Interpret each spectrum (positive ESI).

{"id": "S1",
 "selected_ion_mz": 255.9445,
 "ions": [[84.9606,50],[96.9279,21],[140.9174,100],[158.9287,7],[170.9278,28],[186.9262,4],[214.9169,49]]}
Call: Likely inorganic or metal-containing ion. Confidence 0.80. Observed at 849 s.

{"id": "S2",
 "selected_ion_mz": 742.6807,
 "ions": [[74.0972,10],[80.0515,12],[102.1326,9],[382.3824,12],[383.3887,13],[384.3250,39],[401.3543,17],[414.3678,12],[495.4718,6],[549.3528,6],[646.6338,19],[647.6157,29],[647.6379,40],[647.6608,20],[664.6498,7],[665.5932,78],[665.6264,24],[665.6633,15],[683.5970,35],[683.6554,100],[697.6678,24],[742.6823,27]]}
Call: Small ions: 74.0972 C4H12N+. Formula candidates: C47H88N3O3+ (81% of fragment height). Observed at 819 s.

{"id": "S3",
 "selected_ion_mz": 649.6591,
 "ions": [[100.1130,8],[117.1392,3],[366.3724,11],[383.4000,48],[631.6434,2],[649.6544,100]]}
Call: Small ions: 117.1392 C6H17N2+, 100.1130 C6H14N+. Formula candidates: C42H85N2O2+ (92% of fragment height). Observed at 744 s.

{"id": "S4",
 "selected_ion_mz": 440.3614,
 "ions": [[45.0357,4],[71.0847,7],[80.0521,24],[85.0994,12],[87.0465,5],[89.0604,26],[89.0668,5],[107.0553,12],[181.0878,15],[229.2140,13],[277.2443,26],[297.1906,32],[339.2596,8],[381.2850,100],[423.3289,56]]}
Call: Small ions: 89.0604 C4H9O2+, 71.0847 C5H11+. Observed at 717 s.

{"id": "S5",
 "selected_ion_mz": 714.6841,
 "ions": [[105.0705,7,"C8H9+"],[386.3400,46,"C26H44NO+"],[403.3720,17,"C26H47N2O+"],[414.3734,44,"C28H48NO+"],[431.3998,13,"C28H51N2O+"],[669.6316,9,"C44H81N2O2+ loss of C2H7N"],[669.6605,3],[696.6476,12],[697.6578,100,"C46H85N2O2+ loss of NH3"]]}
Call: Ion C46H88N3O2+, likely [M+NH4]+ of C46H84N2O2; structure open. Confidence 0.74. Observed at 788 s.
Ranked candidates for C46H84N2O2 [M+NH4]+: CCCCCCCCCCCCCCCCCCCC(=O)NCc1cccc(CNC(=O)CCCCCCCCCCCCCCCCC)c1 (in silico) 0.16 | none of these 0.84

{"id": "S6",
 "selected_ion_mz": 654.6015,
 "ions": [[262.2555,14,"C18H32N+"],[263.2369,5,"C18H31O+"],[280.2635,11,"C18H34NO+"],[298.2728,10,"C18H36NO2+"],[316.2853,3],[356.3542,5,"C22H46NO2+"],[618.5822,14,"C40H76NO3+ loss of 2 H2O"],[636.5923,100,"C40H78NO4+ loss of H2O"],[654.5989,87,"C40H80NO5+ (precursor)"]]}
Call: Ion formula probably C40H80NO5+. This scan alone may not settle the call. Confidence 0.73. Observed at 734 s.

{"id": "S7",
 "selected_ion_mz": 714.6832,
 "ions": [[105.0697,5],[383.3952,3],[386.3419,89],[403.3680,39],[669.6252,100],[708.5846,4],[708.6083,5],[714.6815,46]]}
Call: Precursor loses C2H7N to 669.6252. Small ions: 105.0697 C8H9+. Observed at 747 s.

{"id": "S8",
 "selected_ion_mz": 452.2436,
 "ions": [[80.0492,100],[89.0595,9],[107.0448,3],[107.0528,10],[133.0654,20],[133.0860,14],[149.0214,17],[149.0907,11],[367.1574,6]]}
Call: Small ions: 89.0595 C4H9O2+, 80.0492 C5H6N+. Observed at 727 s.

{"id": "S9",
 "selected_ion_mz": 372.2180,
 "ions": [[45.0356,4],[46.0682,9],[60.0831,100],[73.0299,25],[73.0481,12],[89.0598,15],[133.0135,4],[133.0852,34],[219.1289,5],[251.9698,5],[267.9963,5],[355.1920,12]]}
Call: Ion formula probably C22H30NO4+. Another ion of the same compound would help confirm this. Observed at 727 s.

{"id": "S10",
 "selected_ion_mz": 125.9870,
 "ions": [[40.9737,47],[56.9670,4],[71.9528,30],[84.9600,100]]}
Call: Likely inorganic or metal-containing ion. Confidence 0.80. Observed at 848 s.

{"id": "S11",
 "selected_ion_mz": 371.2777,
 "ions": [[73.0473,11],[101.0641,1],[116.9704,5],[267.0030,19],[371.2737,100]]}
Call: Likely siloxane background ion. This scan alone may not settle the call. Confidence 0.93. Observed at 840 s.

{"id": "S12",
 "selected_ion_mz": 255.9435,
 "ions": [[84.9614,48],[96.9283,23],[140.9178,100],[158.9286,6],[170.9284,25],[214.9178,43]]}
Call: Likely inorganic or metal-containing ion. Confidence 0.80. Observed at 849 s.

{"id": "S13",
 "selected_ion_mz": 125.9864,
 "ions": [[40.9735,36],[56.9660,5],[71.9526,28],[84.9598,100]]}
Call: Likely inorganic or metal-containing ion. Confidence 0.80. Observed at 848 s.

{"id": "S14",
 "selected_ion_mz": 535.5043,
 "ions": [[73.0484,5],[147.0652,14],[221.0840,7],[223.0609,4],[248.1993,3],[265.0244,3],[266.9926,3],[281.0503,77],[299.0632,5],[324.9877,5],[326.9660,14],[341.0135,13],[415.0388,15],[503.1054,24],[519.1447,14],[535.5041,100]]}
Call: Likely siloxane background ion. Confidence 0.95. Observed at 753 s.

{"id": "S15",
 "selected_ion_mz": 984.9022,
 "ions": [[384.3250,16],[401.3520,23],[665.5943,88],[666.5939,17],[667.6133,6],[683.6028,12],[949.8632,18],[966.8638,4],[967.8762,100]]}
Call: Precursor loses NH3 to 967.8762, H2O + NH3 to 949.8632. Observed at 781 s.

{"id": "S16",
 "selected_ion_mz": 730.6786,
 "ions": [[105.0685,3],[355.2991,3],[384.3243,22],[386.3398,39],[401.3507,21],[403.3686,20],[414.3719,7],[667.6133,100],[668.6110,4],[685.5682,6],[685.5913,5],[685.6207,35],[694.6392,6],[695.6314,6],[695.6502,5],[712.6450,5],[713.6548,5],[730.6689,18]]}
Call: Precursor loses C2H7N to 685.6207. Formula candidates: C46H88N3O3+ (88% of fragment height). Observed at 728 s.

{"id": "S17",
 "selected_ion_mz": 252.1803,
 "ions": [[41.0461,4],[45.0363,26],[57.0718,6],[73.0292,100,"C3H5O2+"],[89.0597,31,"C4H9O2+"],[101.0938,6],[133.0828,3],[145.1225,9,"C8H17O2+"],[151.0964,8,"C6H15O4+"],[196.0613,12],[207.1590,17,"C10H23O4+ loss of CH3NO"]]}
Call: Tentatively 2-[2-(2-butoxyethoxy)ethoxy]ethyl formate, CCCCOCCOCCOCCOC=O or a related isomer (C11H22O5, [M+NH4]+). Confidence 0.52. Observed at 727 s.
Ranked candidates for C11H22O5 [M+NH4]+: 2-[2-(2-butoxyethoxy)ethoxy]ethyl formate, CCCCOCCOCCOCCOC=O 0.42 | none of these 0.58

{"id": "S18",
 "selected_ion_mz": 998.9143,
 "ions": [[384.3239,13],[401.3568,15],[639.5866,13],[665.5987,100],[669.6208,33,"C45H81O3+"],[681.5830,5],[683.6219,4,"C42H83O6+"],[921.8338,5,"C61H109O5+ loss of C3H11NO"],[939.8441,59,"C61H111O6+ loss of C3H9N"],[939.8854,8],[953.9046,4],[963.8275,3],[981.8686,10],[998.9262,44]]}
Call: Ion formula probably C64H120NO6+. This scan alone may not settle the call. Confidence 0.77. Observed at 743 s.

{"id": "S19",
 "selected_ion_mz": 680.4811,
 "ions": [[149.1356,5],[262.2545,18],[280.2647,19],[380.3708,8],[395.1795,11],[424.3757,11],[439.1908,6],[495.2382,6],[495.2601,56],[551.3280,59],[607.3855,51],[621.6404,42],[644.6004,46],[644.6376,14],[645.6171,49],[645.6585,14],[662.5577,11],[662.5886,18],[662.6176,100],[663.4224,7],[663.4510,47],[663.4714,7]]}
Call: Ion formula probably C42H67NO4P+. Observed at 731 s.

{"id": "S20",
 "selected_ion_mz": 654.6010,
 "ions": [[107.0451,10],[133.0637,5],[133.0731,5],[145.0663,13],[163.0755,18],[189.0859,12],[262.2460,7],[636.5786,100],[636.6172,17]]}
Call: Ion formula probably C40H80NO5+. This scan alone may not settle the call. Observed at 731 s.

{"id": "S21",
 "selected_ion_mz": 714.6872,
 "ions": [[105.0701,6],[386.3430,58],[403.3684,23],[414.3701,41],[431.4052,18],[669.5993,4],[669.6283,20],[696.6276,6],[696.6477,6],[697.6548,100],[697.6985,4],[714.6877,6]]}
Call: Ion C46H88N3O2+, likely [M+NH4]+ of C46H84N2O2; structure open. Observed at 784 s.

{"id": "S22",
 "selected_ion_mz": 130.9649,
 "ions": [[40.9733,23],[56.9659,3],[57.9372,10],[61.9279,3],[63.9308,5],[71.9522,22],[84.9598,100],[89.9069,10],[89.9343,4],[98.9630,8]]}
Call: Likely inorganic or metal-containing ion. Confidence 0.80. Observed at 850 s.

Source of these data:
Source given for the study: unidentified soil organisms
Mass spectrometer: TripleTOF 5600
Sample: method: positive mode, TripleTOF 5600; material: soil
Data set: Nitrogen deposition soil samples
Accession: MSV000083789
